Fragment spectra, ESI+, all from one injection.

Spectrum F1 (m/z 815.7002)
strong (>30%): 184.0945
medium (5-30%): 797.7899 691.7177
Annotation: Tentative composition C47H96N2O6P+. RT = 1441 s

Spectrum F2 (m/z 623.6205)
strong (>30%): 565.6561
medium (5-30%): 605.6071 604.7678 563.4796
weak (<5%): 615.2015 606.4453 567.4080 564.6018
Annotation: Likely inorganic or metal-containing ion. A better scan would help confirm this. (p = 0.78). RT = 1372 s

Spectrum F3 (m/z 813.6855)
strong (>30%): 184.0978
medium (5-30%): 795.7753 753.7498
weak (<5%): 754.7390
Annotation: C47H94N2O6P+; most likely C47H93N2O6P as [M+H]+. No structure assigned. A better scan would help confirm this. (p = 0.76). RT = 1413 s.
Fragment ions: 184.0978: C9H14NO3+

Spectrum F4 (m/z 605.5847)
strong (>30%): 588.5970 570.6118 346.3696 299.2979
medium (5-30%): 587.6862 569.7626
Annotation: Likely inorganic or metal-containing ion. A better scan would help confirm this. (p = 0.78). RT = 1360 s

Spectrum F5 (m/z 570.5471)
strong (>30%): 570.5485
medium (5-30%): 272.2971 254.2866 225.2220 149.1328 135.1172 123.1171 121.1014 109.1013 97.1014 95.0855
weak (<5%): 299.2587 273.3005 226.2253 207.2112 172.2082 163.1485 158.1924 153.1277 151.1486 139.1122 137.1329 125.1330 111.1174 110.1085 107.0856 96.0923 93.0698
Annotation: Small ions: 163.1485 C12H19+, 153.1277 C10H17O+, 151.1486 C11H19+, 149.1328 C11H17+, 139.1122 C9H15O+, 137.1329 C10H17+, 135.1172 C10H15+, 125.1330 C9H17+, 123.1171 C9H15+, 121.1014 C9H13+, 111.1174 C8H15+, 109.1013 C8H13+, 107.0856 C8H11+, 97.1014 C7H13+, 95.0855 C7H11+, 93.0698 C7H9+. Formula: undetermined. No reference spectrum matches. RT = 1360 s

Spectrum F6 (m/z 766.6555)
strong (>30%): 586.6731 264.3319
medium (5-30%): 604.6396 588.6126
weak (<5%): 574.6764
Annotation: Composition C46H88NO7+; not identified further. A better scan would help confirm this. Much of the strong signal is not assigned to this ion. RT = 1411 s

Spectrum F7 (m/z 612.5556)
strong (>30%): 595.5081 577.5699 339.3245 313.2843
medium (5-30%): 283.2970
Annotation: Likely inorganic or metal-containing ion. (p = 0.80). RT = 1398 s

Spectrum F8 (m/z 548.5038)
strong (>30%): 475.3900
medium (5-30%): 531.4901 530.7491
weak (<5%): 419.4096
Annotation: Composition C35H66NO3+; not identified further. A better scan would help confirm this. Much of the strong signal is not assigned to this ion. RT = 1409 s

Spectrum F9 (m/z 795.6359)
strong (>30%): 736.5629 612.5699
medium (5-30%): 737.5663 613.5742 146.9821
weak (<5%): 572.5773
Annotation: C44H89N2NaO6P+; most likely C44H89N2O6P as [M+Na]+. No structure assigned. (p = 0.78). RT = 1363 s.
Fragment ions: 146.9821: C2H5NaO4P+; 736.5629: C41H80NNaO6P+ (loss of C3H9N)

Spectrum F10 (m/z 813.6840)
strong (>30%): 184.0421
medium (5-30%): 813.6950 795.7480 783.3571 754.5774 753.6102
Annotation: Composition C47H94N2O6P+; not identified further. A better scan would help confirm this. RT = 1360 s

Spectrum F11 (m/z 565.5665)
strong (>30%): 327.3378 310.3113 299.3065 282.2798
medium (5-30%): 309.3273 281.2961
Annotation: Likely N-[2-(hexadecanoylamino)ethyl]octadecanamide, CCCCCCCCCCCCCCCCCC(=O)NCCNC(=O)CCCCCCCCCCCCCCC or a close isomer (C36H72N2O2, [M+H]+). (p = 0.73). RT = 1370 s.
Fragment ions: 281.2961: C18H37N2+; 282.2798: C18H36NO+; 299.3065: C18H39N2O+; 309.3273: C20H41N2+; 310.3113: C20H40NO+; 327.3378: C20H43N2O+
Chance of each structure for C36H72N2O2 [M+H]+: N-[2-(hexadecanoylamino)ethyl]octadecanamide, CCCCCCCCCCCCCCCCCC(=O)NCCNC(=O)CCCCCCCCCCCCCCC 73%; not listed 27%

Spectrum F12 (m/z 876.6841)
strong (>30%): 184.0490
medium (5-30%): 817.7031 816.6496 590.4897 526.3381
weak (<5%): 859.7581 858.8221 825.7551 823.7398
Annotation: Tentative composition C52H95NO7P+. A better scan would help confirm this. (p = 0.75). RT = 1425 s.
Fragment ions: 590.4897: C33H69NO5P+

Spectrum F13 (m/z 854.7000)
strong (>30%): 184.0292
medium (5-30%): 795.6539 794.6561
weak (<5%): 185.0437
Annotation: C50H97NO7P+; most likely C50H96NO7P as [M+H]+. No structure assigned. A better scan would help confirm this. (p = 0.71). RT = 1441 s.
Fragment ions: 184.0292: C8H9O3P+•; 795.6539: C47H90NO6P+•

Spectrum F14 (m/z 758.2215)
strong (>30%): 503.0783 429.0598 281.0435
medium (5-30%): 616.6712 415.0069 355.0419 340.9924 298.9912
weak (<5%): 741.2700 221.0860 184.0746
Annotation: Likely siloxane background ion. A better scan would help confirm this. (p = 0.93). RT = 1365 s

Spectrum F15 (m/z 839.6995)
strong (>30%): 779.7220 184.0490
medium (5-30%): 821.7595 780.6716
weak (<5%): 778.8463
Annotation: Probably SM 44:3;O2, C49H95N2O6P, as [M+H]+. A better scan would help confirm this. (p = 0.74). RT = 1399 s

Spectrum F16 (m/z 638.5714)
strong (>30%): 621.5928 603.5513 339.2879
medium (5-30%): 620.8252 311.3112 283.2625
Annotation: Tentative composition C39H76NO5+. RT = 1400 s

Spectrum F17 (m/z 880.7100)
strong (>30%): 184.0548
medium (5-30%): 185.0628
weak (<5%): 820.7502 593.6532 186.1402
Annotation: Tentative composition C52H99NO7P+. A better scan would help confirm this. Much of the strong signal is not assigned to this ion. RT = 1434 s

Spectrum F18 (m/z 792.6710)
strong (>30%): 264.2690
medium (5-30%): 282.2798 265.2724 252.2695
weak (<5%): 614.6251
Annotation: Probably HexCer 42:2;O2, C48H91NO8, as [M+H-H2O]+. (p = 0.82). RT = 1407 s.
Fragment ions: 252.2695: C17H34N+; 264.2690: C18H34N+; 282.2798: C18H36NO+; 614.6251: C42H80NO+

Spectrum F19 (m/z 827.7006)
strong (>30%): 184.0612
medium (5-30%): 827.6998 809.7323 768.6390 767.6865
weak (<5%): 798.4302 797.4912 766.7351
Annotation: Tentative composition C48H96N2O6P+. A better scan would help confirm this. RT = 1423 s

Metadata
Sample origin: Homo sapiens
Acquired on: LTQ Velos ETD
Preparation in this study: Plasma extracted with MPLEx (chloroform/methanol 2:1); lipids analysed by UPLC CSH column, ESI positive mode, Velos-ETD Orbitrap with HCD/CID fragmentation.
Material: blood plasma
Method: LC-MS/MS lipidomics, positive mode
Title: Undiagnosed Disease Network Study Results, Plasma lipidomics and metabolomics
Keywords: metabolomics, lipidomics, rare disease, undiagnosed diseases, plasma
